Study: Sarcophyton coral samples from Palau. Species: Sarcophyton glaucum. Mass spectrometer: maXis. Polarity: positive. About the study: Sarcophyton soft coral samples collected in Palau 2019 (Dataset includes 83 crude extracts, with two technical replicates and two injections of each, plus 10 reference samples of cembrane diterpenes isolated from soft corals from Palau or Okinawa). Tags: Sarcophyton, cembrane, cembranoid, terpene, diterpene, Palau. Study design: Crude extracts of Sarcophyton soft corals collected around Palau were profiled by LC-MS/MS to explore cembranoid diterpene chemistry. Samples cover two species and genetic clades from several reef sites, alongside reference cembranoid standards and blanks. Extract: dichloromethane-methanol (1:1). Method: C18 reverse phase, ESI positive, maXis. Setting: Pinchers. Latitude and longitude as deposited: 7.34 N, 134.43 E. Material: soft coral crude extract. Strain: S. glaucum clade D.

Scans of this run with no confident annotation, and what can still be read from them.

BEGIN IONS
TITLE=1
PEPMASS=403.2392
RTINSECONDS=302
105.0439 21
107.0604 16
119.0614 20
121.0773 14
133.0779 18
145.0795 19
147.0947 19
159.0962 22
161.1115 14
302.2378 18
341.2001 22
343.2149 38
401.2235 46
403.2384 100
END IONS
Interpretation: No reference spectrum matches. No formula scored well. By mass alone: 107.0604 C6H7N2+.

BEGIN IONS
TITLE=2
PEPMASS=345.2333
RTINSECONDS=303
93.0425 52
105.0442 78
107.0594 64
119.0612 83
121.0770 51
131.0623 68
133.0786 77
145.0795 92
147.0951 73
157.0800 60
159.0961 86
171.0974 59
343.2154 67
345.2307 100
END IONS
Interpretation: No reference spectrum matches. No formula scored well. By mass alone: 105.0442 C6H5N2+.

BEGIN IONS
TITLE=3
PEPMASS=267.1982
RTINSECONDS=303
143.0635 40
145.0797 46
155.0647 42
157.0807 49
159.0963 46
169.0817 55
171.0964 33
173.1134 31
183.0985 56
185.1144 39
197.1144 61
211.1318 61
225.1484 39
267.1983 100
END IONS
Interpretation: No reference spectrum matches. No formula scored well.

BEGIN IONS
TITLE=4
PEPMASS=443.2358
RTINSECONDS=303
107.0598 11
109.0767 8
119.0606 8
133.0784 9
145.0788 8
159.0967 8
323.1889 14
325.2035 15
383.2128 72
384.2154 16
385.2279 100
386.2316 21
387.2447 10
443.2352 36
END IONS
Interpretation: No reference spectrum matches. No formula scored well. Neutral losses: C2H4O2 to 383.2128. By mass alone: 119.0606 C7H7N2+.

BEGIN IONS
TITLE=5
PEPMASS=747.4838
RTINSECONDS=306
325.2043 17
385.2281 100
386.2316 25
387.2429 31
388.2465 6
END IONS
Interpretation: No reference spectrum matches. Candidate ion formulas, none certain: C40H68N4O7P+ (score 0.13, explains 94%).

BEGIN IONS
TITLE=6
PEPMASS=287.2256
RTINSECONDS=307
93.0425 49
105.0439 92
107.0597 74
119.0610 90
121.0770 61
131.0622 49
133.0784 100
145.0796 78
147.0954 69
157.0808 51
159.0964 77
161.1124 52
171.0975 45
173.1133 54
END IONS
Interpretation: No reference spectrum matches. No formula scored well. By mass alone: 119.0610 C7H7N2+.

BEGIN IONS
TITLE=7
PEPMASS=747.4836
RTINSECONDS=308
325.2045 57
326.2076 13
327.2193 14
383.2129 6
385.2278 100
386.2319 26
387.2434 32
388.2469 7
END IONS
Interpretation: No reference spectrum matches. Candidate ion formulas, none certain: C40H68N4O7P+ (score 0.09, explains 98%).

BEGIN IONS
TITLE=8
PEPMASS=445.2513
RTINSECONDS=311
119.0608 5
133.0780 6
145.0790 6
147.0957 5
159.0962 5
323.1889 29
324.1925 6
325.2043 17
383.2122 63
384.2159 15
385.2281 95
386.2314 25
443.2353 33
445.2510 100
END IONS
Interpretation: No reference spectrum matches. No formula scored well. Neutral losses: C2H4O2 to 385.2281. By mass alone: 119.0608 C7H7N2+.
